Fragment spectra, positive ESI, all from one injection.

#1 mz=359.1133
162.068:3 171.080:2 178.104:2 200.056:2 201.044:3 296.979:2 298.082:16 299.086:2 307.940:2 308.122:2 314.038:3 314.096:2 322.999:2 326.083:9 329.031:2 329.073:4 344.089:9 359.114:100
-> Ion C19H19O7+, likely [M+H]+ of C19H18O7; structure open. Eluted at 4.0 min.

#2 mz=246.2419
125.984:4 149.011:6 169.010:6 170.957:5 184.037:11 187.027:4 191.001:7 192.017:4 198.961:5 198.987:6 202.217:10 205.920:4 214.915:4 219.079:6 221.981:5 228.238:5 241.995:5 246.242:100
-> Ion formula C14H32NO2+; adduct and structure open. This scan alone may not settle the call. Eluted at 4.2 min.

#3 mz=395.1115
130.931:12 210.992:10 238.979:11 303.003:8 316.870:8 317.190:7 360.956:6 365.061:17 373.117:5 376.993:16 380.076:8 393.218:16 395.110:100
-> Ion formula probably C20H20NaO7+. This scan alone may not settle the call. Eluted at 4.5 min.

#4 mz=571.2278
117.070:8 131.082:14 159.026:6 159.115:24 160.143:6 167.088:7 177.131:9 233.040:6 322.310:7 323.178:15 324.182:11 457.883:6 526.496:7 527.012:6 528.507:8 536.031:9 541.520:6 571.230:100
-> By mass alone: 160.143 C7H18N3O+, 117.070 C9H9+. Eluted at 4.6 min.

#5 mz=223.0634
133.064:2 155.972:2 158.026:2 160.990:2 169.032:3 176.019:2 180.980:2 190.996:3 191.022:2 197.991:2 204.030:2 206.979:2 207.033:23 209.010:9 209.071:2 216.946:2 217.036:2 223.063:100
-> Reads as siloxane background ion. This scan alone may not settle the call. (p = 0.93). Eluted at 4.8 min.

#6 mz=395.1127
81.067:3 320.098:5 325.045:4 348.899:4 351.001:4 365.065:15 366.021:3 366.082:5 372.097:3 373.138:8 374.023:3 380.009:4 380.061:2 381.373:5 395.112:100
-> Ion formula C20H20NaO7+; adduct and structure open. This scan alone may not settle the call. Eluted at 4.9 min.

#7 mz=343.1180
89.059:1[C4H9O2+] 133.083:1 181.013:1[C8H5O5+] 283.059:2[C16H11O5+] 284.070:3 285.077:4[C16H13O5+] 301.098:3 310.112:1 312.068:3 313.072:25[C17H13O6+] 314.070:2 327.092:1 328.014:1 328.089:3 329.096:2 330.070:2 331.074:1 343.119:100[precursor]
-> Ion C19H19O6+, likely [M+H]+ of C19H18O6; structure open. This scan alone may not settle the call. (p = 0.85). Eluted at 4.9 min.

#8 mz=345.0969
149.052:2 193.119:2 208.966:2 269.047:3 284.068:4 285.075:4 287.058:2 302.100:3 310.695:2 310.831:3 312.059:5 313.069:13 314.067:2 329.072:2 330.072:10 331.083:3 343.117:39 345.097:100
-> Ion formula C18H17O7+; adduct and structure open. This scan alone may not settle the call. Eluted at 4.9 min.

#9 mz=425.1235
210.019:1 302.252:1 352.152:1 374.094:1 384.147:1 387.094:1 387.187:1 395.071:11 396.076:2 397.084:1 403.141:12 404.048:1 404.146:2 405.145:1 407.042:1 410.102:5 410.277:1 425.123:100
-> Ion formula C21H22NaO8+; adduct and structure open. This scan alone may not settle the call. Eluted at 5.3 min.

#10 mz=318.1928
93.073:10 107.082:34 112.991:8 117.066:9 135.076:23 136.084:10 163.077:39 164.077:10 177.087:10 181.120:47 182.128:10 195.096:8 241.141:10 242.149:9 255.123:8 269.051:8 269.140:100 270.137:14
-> Ion formula C15H28NO6+; adduct and structure open. This scan alone may not settle the call. Much of the strong signal is not assigned to this ion. Eluted at 5.7 min.

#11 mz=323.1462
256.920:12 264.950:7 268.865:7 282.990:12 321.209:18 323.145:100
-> Ion formula C15H24NaO6+; adduct and structure open. Another ion of the same compound would help confirm this. Eluted at 5.8 min.

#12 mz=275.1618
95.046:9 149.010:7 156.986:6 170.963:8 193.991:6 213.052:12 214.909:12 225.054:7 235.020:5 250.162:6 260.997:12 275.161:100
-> Ion formula C15H24NaO3+; adduct and structure open. Another ion of the same compound would help confirm this. Eluted at 7.1 min.

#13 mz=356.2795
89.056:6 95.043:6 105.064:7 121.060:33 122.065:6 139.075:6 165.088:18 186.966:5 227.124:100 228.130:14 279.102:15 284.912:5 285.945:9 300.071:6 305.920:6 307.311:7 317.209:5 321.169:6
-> Ion formula C20H38NO4+; adduct and structure open. This scan alone may not settle the call. Much of the strong signal is not assigned to this ion. Eluted at 7.5 min.

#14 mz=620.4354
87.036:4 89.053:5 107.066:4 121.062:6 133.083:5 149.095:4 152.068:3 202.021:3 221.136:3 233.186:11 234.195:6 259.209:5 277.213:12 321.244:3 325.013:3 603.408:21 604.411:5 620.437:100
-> Ion formula C32H62NO10+; adduct and structure open. This scan alone may not settle the call. Eluted at 7.5 min.

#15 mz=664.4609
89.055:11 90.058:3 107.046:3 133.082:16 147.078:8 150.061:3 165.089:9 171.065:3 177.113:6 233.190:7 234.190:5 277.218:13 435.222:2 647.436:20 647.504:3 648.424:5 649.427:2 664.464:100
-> Ion formula probably C34H66NO11+. Eluted at 7.5 min.

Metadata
Source: Citrus sinensis
Mass spectrometer: maXis 4G
This injection: material: leaf; extract: ethanol (100%)
Dataset: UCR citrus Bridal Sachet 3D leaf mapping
Tags: citrus, orange, HLB, greening, leaf
